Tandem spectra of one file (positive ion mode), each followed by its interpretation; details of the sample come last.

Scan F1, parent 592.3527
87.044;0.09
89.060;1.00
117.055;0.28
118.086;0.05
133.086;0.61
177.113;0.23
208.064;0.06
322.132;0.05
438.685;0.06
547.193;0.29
[M+NH4]+ of C25H50O14, probably COC(=O)COCCOCCOCCOCCOCCOCCOCCOCCOCCOCCOCCO. Likely class: Carboxylic acids and derivatives. (p = 0.70). Eluted at 2.7 min.
Possible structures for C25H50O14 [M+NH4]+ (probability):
  COC(=O)COCCOCCOCCOCCOCCOCCOCCOCCOCCOCCOCCO (0.70)
  not listed (0.30)
Peaks:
  133.086 C6H13O3+
  117.055 C5H9O3+
  89.060 C4H9O2+
  87.044 C4H7O2+

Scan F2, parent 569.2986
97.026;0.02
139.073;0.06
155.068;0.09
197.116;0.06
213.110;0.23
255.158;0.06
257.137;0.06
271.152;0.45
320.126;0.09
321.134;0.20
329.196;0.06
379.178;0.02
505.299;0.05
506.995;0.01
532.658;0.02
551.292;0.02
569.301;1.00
Candidate ion formulas, none certain: C33H42N2NaO5+ (score 0.11, explains 83%). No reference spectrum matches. Eluted at 2.8 min.

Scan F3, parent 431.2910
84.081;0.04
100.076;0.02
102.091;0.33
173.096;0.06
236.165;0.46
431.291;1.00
Tentatively CN(C)CC(O)COc1ccc(C(C)(C)c2ccc(OCC(O)CN(C)C)cc2)cc1 (C25H38N2O4, [M+H]+). (p = 0.63). Eluted at 2.9 min.
Possible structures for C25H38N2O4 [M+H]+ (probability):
  CN(C)CC(O)COc1ccc(C(C)(C)c2ccc(OCC(O)CN(C)C)cc2)cc1 (0.63)
  not listed (0.37)
Peaks:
  431.291 C25H39N2O4+ (precursor)
  236.165 C14H22NO2+
  173.096 C12H13O+
  102.091 C5H12NO+
  100.076 C5H10NO+
  84.081 C5H10N+

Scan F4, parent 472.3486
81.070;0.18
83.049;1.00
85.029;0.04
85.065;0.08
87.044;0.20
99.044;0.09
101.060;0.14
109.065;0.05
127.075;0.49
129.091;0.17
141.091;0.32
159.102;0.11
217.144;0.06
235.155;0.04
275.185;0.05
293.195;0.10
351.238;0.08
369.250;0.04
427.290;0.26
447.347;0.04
Ion formula probably C22H50NO9+. (p = 0.56). Eluted at 2.9 min.
Peaks:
  427.290 C20H43O9+ (C2H7N lost)
  217.144 C11H21O4+
  159.102 C8H15O3+
  141.091 C8H13O2+
  129.091 C7H13O2+
  127.075 C7H11O2+
  109.065 C7H9O+
  101.060 C5H9O2+
  99.044 C5H7O2+
  87.044 C4H7O2+
  85.065 C5H9O+
  85.029 C4H5O2+
  83.049 C5H7O+
  81.070 C6H9+

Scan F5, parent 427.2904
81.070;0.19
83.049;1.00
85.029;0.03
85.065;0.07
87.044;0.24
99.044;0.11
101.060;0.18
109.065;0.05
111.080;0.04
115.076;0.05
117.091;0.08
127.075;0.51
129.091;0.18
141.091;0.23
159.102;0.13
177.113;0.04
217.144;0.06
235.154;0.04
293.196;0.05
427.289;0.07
Likely formula C20H42O9 ([M+H]+, ion C20H43O9+). (p = 0.79). Eluted at 2.9 min.
Possible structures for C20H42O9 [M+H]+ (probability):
  CC(O)COCC(COCC(C)O)(COCC(C)O)COCC(C)OCC(C)O (0.44)
  CC(O)COCC(CO)(COCC(C)OCC(C)O)COCC(C)OCC(C)O (0.18)
  not listed (0.38)
Peaks:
  427.289 C20H43O9+ (precursor)
  293.196 C14H29O6+
  235.154 C11H23O5+
  217.144 C11H21O4+
  177.113 C8H17O4+
  159.102 C8H15O3+
  141.091 C8H13O2+
  129.091 C7H13O2+
  127.075 C7H11O2+
  117.091 C6H13O2+
  115.076 C6H11O2+
  111.080 C7H11O+
  109.065 C7H9O+
  101.060 C5H9O2+
  99.044 C5H7O2+
  87.044 C4H7O2+
  85.065 C5H9O+
  83.049 C5H7O+
  81.070 C6H9+

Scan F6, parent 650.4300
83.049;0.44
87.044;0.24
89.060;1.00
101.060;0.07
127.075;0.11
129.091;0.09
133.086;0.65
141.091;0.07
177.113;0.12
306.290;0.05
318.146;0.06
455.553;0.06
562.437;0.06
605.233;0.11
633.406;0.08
Likely formula C29H60O14 ([M+NH4]+, ion C29H64NO14+). Likely class: Organooxygen compounds. (p = 0.87). Eluted at 3.0 min.
Peaks:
  633.406 C29H61O14+ (NH3 lost)
  177.113 C8H17O4+
  141.091 C8H13O2+
  133.086 C6H13O3+
  129.091 C7H13O2+
  127.075 C7H11O2+
  101.060 C5H9O2+
  89.060 C4H9O2+
  87.044 C4H7O2+
  83.049 C5H7O+

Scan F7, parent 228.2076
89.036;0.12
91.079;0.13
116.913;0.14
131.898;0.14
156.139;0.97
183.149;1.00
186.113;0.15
Ion formula probably C12H26N3O+. This scan alone may not settle the call. (p = 0.84). Eluted at 3.0 min.
Peaks:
  183.149 C10H19N2O+ (C2H7N lost)
  156.139 C9H18NO+ (C3H8N2 lost)

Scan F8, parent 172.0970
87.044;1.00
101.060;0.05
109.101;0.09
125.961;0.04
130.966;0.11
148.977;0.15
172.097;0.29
Ion formula probably C8H14NO3+. This scan alone may not settle the call. (p = 0.80). Eluted at 3.0 min.
Peaks:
  172.097 C8H14NO3+ (precursor)
  101.060 C5H9O2+ (C3H5NO lost)
  87.044 C4H7O2+ (C4H7NO lost)

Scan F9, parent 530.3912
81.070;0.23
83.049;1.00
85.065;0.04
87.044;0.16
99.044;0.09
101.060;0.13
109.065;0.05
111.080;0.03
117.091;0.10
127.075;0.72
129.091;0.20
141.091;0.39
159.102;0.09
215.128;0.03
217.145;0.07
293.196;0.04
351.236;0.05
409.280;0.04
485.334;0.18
Likely formula C25H52O10 ([M+NH4]+, ion C25H56NO10+). (p = 0.79). Eluted at 3.2 min.
Peaks:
  485.334 C23H49O10+ (C2H7N lost)
  217.145 C11H21O4+
  159.102 C8H15O3+
  141.091 C8H13O2+
  129.091 C7H13O2+
  127.075 C7H11O2+
  117.091 C6H13O2+
  109.065 C7H9O+
  101.060 C5H9O2+
  99.044 C5H7O2+
  87.044 C4H7O2+
  85.065 C5H9O+
  83.049 C5H7O+
  81.070 C6H9+

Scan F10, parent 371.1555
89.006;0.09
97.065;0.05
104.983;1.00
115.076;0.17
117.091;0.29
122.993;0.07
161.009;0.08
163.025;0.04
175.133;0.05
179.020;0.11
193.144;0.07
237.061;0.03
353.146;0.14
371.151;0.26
Likely formula C15H30O6S2 ([M+H]+, ion C15H31O6S2+). (p = 0.71). Eluted at 3.2 min.
Peaks:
  353.146 C15H29O5S2+ (H2O lost)
  193.144 C9H21O4+
  179.020 C6H11O2S2+
  175.133 C9H19O3+
  161.009 C6H9OS2+
  117.091 C6H13O2+
  115.076 C6H11O2+
  97.065 C6H9O+
  89.006 C3H5OS+

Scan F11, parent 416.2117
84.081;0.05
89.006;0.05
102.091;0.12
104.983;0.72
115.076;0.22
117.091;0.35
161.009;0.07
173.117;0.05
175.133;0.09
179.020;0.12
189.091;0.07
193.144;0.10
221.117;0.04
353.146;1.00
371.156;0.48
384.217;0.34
Candidate ion formulas, none certain: C16H34NO11+ (score 0.31, explains 87%). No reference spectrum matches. Eluted at 3.2 min.

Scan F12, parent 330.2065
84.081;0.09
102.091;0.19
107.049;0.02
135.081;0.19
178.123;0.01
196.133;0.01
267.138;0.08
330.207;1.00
Tentatively CN(C)CC(O)COc1ccc(C(C)(C)c2ccc(O)cc2)cc1 or a related isomer (C20H27NO3, [M+H]+). Likely class: Benzene and substituted derivatives. (p = 0.51). Eluted at 3.3 min.
Possible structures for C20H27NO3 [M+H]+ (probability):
  CN(C)CC(O)COc1ccc(C(C)(C)c2ccc(O)cc2)cc1 (0.19)
  CCNCC(O)COc1ccc(C(C)(C)c2ccc(O)cc2)cc1 (in silico) (0.07)
  not listed (0.74)
Peaks:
  330.207 C20H28NO3+ (precursor)
  267.138 C18H19O2+ (C2H9NO lost)
  196.133 C11H18NO2+
  178.123 C11H16NO+
  135.081 C9H11O+
  107.049 C7H7O+
  102.091 C5H12NO+
  84.081 C5H10N+

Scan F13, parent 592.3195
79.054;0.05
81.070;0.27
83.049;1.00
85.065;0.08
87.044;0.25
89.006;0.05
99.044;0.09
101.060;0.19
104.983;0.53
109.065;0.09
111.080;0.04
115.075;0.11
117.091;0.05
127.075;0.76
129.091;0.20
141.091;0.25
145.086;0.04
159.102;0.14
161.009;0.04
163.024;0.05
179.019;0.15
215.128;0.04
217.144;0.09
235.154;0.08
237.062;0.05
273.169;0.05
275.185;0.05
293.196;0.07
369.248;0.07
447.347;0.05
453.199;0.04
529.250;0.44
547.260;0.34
Precursor loses C2H7N to 547.260. By mass alone: 87.044 C4H7O2+, 81.070 C6H9+. No confident formula. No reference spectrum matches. Eluted at 3.4 min.

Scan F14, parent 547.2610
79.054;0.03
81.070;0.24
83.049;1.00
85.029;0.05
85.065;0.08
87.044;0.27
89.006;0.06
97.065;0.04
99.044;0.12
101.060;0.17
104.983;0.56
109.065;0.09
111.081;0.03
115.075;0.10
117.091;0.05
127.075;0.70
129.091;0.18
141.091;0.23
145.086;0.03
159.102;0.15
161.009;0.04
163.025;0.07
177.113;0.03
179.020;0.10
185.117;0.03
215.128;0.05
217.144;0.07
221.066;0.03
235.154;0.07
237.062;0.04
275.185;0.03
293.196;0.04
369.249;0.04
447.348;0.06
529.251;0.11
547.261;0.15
Precursor loses H2O to 529.251. Candidate ion formulas, none certain: C22H43O15+ (score 0.79, explains 91%); C23H39N4O11+ (score 0.10, explains 94%). If right, neutral C22H42O15, [M+H]+. If C22H43O15+: peaks explained: 529.251 C22H41O14+, 369.249 C17H37O8+, 293.196 C14H29O6+, 237.062 C8H13O8+, 235.154 C11H23O5+, 217.144 C11H21O4+, 215.128 C11H19O4+, 179.020 C5H7O7+, 161.009 C5H5O6+, 159.102 C8H15O3+, 141.091 C8H13O2+, 129.091 C7H13O2+, 127.075 C7H11O2+, 117.091 C6H13O2+, 115.075 C6H11O2+, 109.065 C7H9O+, 104.983 C2HO5+, 101.060 C5H9O2+, 99.044 C5H7O2+, 97.065 C6H9O+, 87.044 C4H7O2+, 85.065 C5H9O+, 85.029 C4H5O2+, 83.049 C5H7O+, 81.070 C6H9+. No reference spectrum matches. Eluted at 3.4 min.

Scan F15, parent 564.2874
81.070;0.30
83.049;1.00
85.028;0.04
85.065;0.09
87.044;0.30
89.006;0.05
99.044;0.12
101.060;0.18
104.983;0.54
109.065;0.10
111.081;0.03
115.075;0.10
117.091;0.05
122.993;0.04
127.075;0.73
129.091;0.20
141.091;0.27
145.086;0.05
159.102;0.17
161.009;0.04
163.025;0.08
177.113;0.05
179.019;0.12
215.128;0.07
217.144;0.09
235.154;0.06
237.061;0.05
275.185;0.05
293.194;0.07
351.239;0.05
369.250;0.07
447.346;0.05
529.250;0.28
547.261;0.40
Precursor loses NH3 to 547.261, H2O + NH3 to 529.250. By mass alone: 159.102 C8H15O3+, 87.044 C4H7O2+, 85.065 C5H9O+, 81.070 C6H9+. Candidate ion formulas, none certain: C22H46NO15+ (score 0.34, explains 97%); C26H43N3NaO9+ (score 0.11, explains 100%). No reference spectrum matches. Eluted at 3.4 min.

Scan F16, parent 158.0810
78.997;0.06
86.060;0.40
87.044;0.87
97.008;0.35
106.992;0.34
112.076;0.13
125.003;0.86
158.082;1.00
Ion formula probably C7H12NO3+. Eluted at 3.5 min.

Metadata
Mass spectrometer: Q-Exactive
This injection: run type: blank
Data set: Corn Time Laps II
MassIVE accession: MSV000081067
